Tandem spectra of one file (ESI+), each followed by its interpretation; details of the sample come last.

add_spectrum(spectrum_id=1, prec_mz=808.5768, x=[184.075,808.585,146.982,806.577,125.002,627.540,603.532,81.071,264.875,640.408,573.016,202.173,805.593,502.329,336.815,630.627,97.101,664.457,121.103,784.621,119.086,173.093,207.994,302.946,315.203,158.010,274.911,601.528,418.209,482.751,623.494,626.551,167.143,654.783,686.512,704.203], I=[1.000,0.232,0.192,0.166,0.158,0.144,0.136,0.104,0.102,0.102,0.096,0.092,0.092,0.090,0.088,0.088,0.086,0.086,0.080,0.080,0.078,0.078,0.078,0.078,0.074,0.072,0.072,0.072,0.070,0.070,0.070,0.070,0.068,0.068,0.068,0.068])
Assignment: Likely the lipid PC 38:6 (C46H80NO8P, [M+H]+). The selected precursor is its M+2 isotope peak. Confidence 0.78. Retention time: 8.2 min.

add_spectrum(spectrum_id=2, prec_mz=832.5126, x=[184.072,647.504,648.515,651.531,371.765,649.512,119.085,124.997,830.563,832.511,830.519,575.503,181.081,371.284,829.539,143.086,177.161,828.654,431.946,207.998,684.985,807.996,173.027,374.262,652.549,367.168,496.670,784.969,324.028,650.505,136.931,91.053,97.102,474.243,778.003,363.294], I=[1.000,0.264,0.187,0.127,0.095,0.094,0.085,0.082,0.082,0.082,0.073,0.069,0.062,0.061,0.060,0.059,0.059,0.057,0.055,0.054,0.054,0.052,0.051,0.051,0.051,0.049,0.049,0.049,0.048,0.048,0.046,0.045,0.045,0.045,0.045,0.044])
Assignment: Tentative composition C46H75NO10P+. Retention time: 8.8 min.

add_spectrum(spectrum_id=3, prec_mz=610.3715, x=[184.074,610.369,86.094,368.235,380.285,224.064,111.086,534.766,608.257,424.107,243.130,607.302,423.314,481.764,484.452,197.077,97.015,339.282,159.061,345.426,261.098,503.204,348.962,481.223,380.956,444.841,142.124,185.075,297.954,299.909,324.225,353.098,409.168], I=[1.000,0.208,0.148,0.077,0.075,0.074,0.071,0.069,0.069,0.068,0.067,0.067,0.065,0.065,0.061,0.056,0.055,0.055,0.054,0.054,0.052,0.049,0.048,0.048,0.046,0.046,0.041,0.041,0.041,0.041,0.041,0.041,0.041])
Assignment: The ion is C29H57NO10P+. Likely class: Glycerophospholipids. Confidence 0.99. Retention time: 8.6 min.
Peaks: 610.369: C29H57NO10P+ (precursor) | 353.098: C13H22O9P+ | 261.098: C11H17O7+ | 184.074: C5H15NO4P+

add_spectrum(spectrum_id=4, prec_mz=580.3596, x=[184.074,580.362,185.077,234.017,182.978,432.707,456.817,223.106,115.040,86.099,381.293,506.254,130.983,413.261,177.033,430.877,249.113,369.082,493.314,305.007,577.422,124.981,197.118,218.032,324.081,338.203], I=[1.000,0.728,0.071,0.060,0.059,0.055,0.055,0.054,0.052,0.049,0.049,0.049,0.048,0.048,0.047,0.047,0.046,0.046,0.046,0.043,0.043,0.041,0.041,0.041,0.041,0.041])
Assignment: Tentative composition C28H55NO9P+. This scan alone may not settle the call. Confidence 0.81. Retention time: 8.7 min.
Peaks: 580.362: C28H55NO9P+ (precursor) | 249.113: C14H17O4+ | 197.118: C11H17O3+ | 184.074: C5H15NO4P+

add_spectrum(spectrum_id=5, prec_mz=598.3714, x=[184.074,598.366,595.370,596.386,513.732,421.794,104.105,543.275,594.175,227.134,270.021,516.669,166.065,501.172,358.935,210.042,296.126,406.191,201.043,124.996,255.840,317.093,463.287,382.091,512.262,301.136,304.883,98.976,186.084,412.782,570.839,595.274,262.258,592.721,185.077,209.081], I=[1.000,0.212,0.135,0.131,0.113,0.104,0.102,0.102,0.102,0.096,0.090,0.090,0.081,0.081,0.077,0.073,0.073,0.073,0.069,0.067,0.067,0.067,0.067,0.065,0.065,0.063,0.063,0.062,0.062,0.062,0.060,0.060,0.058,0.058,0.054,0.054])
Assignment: Tentative composition C28H57NO10P+. Another ion of the same compound would help confirm this. Confidence 0.70. Retention time: 8.8 min.
Peaks: 598.366: C28H57NO10P+ (precursor) | 512.262: C22H43NO10P+ (loss of C6H14) | 317.093: C17H18O4P+ | 296.126: C11H23NO6P+ | 209.081: C11H13O4+ | 184.074: C5H15NO4P+ | 166.065: C12H8N+

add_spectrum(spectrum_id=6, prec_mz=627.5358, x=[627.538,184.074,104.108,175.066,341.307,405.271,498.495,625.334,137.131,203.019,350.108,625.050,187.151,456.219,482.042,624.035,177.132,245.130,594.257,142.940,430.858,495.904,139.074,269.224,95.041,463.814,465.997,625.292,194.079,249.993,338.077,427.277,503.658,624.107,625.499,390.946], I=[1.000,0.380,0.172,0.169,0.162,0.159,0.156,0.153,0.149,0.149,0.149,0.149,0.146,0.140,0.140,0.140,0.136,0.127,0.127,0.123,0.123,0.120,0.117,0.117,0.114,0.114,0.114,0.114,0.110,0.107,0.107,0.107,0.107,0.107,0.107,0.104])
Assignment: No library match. No formula scored well. Losses from the precursor: C5H7NO3 to 498.495. Retention time: 8.2 min.

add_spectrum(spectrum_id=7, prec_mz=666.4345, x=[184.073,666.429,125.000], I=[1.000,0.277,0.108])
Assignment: Tentative composition C33H65NO10P+. This scan alone may not settle the call. Confidence 0.80. Retention time: 9.2 min.
Peaks: 666.429: C33H65NO10P+ (precursor) | 184.073: C5H15NO4P+ | 125.000: C2H6O4P+

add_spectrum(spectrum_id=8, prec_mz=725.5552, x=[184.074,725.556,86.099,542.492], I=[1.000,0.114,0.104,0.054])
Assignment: Likely the lipid SM 36:4;O2 (C41H77N2O6P, [M+H]+). Confidence 0.86. Retention time: 8.7 min.
Peaks: 542.492: C36H64NO2+ (loss of C5H14NO4P) | 184.074: C5H15NO4P+

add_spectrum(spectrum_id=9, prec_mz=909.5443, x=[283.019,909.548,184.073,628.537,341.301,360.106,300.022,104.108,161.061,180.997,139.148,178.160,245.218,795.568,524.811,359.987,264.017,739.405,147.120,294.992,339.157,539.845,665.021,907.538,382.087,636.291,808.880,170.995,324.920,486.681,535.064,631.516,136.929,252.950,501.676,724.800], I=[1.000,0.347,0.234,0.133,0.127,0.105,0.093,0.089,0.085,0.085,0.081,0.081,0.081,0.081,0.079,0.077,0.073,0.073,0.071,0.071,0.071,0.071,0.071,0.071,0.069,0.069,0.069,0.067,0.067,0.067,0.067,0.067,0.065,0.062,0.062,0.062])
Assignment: Likely the lipid PI 38:4 (C47H83O13P, [M+Na]+). Confidence 0.75. Retention time: 8.2 min.
Peaks: 909.548: C47H83NaO13P+ (precursor) | 324.920: C5H3NaO13P+ | 283.019: C6H13NaO9P+ | 184.073: C9H12O4+• | 161.061: C10H9O2+ | 139.148: C10H19+

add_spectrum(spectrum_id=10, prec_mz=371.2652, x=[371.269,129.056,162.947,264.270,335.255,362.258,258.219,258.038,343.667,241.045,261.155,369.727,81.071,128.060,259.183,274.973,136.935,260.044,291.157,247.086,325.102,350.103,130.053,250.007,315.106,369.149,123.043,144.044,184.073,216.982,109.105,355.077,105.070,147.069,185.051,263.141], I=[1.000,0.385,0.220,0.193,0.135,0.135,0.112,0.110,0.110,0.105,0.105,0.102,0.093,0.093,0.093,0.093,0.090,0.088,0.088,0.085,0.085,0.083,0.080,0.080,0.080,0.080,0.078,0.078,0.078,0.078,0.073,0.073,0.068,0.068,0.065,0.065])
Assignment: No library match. No formula scored well. Retention time: 8.9 min.

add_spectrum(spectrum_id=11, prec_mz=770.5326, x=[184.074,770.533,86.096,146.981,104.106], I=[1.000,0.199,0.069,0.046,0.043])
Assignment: Likely the lipid PC 34:4;O (C42H76NO9P, [M+H]+). This scan alone may not settle the call. Confidence 0.73. Retention time: 9.2 min.
Peaks: 770.533: C42H77NO9P+ (precursor) | 184.074: C5H15NO4P+ | 86.096: C5H12N+

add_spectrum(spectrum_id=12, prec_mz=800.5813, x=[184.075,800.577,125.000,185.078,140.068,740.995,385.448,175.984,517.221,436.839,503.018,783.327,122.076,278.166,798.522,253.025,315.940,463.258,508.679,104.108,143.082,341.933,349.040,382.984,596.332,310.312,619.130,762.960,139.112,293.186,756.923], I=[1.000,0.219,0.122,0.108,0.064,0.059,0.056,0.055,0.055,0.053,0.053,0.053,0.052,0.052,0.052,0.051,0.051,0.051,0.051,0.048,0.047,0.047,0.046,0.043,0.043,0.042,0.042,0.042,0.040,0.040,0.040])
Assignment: Likely the lipid PC 36:3;O (C44H82NO9P, [M+H]+). Confidence 0.75. Retention time: 8.3 min.
Peaks: 800.577: C44H83NO9P+ (precursor) | 310.312: C20H40NO+ | 293.186: C14H30O4P+ | 253.025: C11H10O5P+ | 184.075: C12H10NO+ | 139.112: C9H15O+ | 125.000: C2H6O4P+ | 104.108: C5H14NO+

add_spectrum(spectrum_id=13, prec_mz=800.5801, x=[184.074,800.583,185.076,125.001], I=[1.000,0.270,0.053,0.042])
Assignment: Tentative composition C44H83NO9P+. Likely class: Glycerophospholipids. Confidence 0.88. Retention time: 9.1 min.
Peaks: 800.583: C44H83NO9P+ (precursor) | 184.074: C5H15NO4P+

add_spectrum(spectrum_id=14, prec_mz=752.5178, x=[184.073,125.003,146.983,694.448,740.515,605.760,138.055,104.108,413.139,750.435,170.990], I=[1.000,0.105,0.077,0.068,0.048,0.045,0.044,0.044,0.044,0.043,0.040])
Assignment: Likely the lipid PC 34:5 (C42H74NO8P, [M+H]+). This scan alone may not settle the call. Confidence 0.76. Retention time: 9.1 min.
Peaks: 184.073: C5H15NO4P+ | 146.983: C4H4O4P+ | 138.055: C7H8NO2+

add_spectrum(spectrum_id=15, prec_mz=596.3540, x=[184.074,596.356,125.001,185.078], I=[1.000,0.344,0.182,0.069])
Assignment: A weak lead: PC 20:1;O2, C28H54NO10P, [M+H]+. Confidence 0.58. Retention time: 8.6 min.
Peaks: 184.074: C5H15NO4P+

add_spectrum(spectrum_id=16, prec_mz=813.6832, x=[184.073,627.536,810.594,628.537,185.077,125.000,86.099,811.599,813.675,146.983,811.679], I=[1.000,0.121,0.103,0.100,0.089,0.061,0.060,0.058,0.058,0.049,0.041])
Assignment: Ion C47H94N2O6P+, likely [M+H]+ of C47H93N2O6P; structure open. Likely class: Sphingolipids. Confidence 0.90. Retention time: 8.8 min.
Peaks: 813.675: C47H94N2O6P+ (precursor) | 184.073: C5H15NO4P+ | 125.000: C2H6O4P+

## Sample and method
MS platform: maXis 4G
Run type: blank
Study: Nobel twin study blood plasma
